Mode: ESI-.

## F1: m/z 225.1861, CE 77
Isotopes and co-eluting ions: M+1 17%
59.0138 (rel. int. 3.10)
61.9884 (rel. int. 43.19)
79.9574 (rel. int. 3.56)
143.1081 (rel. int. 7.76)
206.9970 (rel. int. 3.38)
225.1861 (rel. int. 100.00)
Ion formula probably C14H25O2-. tR 56 s.

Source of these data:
Sample origin: Mus musculus
Acquired on: Thermo orbitrap exploris 240
Sample metadata: material: differentiated brown adipocytes; treatment: 13C-labelled BCAA (Leu, Ile, Val) tracer; time: 6 h; genotype: MBC knockout; Cell; chromatography: HILIC; ACQUITY UPLC BEH Amide (100 × 2.1mm, 1.7um)
Data set: 13C BCAA tracing in differentiated brown adipocyte
